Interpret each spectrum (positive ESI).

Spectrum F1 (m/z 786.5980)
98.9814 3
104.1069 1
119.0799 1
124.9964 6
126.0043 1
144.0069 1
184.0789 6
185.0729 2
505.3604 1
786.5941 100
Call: Composition C44H85NO8P+; not identified further. Observed at 23.8 min.

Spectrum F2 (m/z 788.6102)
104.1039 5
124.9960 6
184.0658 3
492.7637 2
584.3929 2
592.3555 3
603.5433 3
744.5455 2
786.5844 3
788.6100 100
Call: Best ion formula, uncertain: C44H87NO8P+. A better scan would help confirm this. Observed at 24.6 min.

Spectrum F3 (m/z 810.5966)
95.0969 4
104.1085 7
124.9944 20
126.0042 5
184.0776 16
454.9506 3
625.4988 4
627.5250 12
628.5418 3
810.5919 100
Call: Best ion formula, uncertain: C46H85NO8P+. Observed at 21.6 min.

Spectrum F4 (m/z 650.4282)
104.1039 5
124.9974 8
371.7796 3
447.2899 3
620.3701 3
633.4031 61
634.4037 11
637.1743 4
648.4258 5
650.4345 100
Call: Losses from the precursor: NH3 to 633.4031. Observed at 22.8 min.

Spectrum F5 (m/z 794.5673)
105.0685 9 C8H9+
184.0723 13 C5H15NO4P+
366.3316 10
417.2358 10
653.5549 100
654.5356 74
655.5541 39
695.5383 13
713.4694 11
780.5481 24 C44H79NO8P+ (CH2 lost)
Call: Best ion formula, uncertain: C45H81NO8P+. Estimated probability 0.74. Observed at 23.8 min.

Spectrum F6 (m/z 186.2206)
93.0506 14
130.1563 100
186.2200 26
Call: Best ion formula, uncertain: C12H28N+. Some main peaks are unassigned, so the spectrum may be mixed. Observed at 25.0 min.

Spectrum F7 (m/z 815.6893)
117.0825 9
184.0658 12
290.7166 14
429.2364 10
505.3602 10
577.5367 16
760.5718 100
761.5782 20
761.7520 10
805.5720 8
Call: Best ion formula, uncertain: C47H94N2O6P+. The selected precursor is its M+2 isotope peak. Observed at 22.8 min.

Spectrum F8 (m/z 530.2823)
91.0452 18
107.0873 16
120.0938 12
328.2005 20 C17H31NO3P+
329.1914 11
344.1989 12 C17H31NO4P+
389.2647 100 C24H37O4+
390.2682 19
391.2607 32 C20H40O5P+
498.3617 10
Call: Best ion formula, uncertain: C26H45NO8P+. A better scan would help confirm this. Estimated probability 0.73. Observed at 25.9 min.

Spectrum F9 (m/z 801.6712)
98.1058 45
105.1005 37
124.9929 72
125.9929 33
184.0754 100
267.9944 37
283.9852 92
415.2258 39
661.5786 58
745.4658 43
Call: Fragments with one fitting formula: 105.1005 C4H13N2O+. Observed at 23.4 min.

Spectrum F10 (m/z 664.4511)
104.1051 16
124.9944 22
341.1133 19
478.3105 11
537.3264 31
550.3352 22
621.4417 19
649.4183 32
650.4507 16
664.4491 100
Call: Losses from the precursor: HNCO to 621.4417. Fragments with one fitting formula: 104.1051 C5H14NO+. Observed at 25.3 min.

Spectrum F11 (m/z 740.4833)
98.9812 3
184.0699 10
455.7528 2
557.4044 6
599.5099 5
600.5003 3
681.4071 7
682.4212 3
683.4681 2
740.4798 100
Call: Losses from the precursor: C3H9N to 681.4071. Observed at 20.4 min.

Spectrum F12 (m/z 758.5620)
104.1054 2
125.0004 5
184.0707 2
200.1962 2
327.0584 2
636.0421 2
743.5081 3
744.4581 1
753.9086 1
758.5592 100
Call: Fragments with one fitting formula: 104.1054 C5H14NO+. Observed at 26.0 min.

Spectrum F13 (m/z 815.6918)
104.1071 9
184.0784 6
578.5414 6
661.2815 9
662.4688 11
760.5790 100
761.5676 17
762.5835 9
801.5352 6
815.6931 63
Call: Fragments with one fitting formula: 104.1071 C5H14NO+. Observed at 21.6 min.

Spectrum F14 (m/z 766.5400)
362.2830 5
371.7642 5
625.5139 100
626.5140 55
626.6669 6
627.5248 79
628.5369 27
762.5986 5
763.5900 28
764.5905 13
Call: Best ion formula, uncertain: C43H77NO8P+. Observed at 23.7 min.

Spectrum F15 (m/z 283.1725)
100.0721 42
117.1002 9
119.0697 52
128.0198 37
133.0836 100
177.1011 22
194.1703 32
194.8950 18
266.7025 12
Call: Fragments with one fitting formula: 119.0697 C5H11O3+, 117.1002 C5H13N2O+. Observed at 24.9 min.

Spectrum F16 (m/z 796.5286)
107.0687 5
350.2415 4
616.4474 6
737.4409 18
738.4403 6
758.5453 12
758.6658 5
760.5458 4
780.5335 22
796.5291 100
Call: Fragments with one fitting formula: 107.0687 C4H11O3+. Observed at 24.6 min.

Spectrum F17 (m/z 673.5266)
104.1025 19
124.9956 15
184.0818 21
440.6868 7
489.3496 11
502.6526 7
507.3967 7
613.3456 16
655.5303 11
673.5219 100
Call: Best ion formula, uncertain: C37H74N2O6P+. Observed at 21.7 min.

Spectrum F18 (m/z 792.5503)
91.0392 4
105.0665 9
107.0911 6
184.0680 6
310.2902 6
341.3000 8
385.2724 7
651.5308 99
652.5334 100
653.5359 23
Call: Composition C45H79NO8P+; not identified further. Observed at 19.5 min.

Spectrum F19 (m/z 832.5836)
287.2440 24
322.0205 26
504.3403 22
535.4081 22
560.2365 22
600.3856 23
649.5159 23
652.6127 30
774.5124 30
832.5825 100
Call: Best ion formula, uncertain: C46H84NNaO8P+. This ion alone may not settle the call. Estimated probability 0.67. Observed at 22.0 min.

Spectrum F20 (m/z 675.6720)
303.3032 4
321.3095 10
322.3176 3
338.3382 100 C22H44NO+
339.3426 28
Call: Tentatively the lipid FA 22:1 amide (C22H43NO, [2M+H]+). This ion alone may not settle the call. Estimated probability 0.63. Observed at 22.9 min.

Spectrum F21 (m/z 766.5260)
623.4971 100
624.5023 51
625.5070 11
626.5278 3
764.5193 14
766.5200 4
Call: Best ion formula, uncertain: C43H75NO8P+. The selected precursor is its M+2 isotope peak. Observed at 21.4 min.

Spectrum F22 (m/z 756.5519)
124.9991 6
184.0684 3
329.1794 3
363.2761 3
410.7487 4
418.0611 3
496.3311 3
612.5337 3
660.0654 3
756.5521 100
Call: Likely formula C42H78NO8P ([M+H]+, ion C42H79NO8P+). Observed at 19.8 min.

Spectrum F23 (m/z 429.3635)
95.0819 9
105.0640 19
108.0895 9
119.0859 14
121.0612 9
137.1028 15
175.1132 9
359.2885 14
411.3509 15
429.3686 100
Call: Losses from the precursor: H2O to 411.3509. Fragments with one fitting formula: 119.0859 C9H11+, 105.0640 C3H9N2O2+. Observed at 25.4 min.

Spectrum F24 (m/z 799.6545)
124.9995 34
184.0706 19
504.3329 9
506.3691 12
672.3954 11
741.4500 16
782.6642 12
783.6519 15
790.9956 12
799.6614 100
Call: Not annotated. Observed at 21.7 min.

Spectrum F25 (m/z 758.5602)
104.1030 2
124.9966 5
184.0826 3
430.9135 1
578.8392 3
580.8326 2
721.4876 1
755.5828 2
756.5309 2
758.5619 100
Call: Best ion formula, uncertain: C42H81NO8P+. A better scan would help confirm this. Observed at 29.1 min.

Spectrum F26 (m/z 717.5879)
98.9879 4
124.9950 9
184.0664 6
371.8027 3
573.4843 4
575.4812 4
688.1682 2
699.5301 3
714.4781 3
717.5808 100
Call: Best ion formula, uncertain: C40H82N2O6P+. Observed at 19.8 min.

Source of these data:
Sample origin: Homo sapiens
Instrument: micrOTOF-Q II
This injection: extract: acetonitrile-methanol (1:1); clinical group: COVID-19 (SARS-CoV-2), hospitalized; method: reverse phase C18, ESI positive, micrOTOF-Q II; material: blood
Dataset: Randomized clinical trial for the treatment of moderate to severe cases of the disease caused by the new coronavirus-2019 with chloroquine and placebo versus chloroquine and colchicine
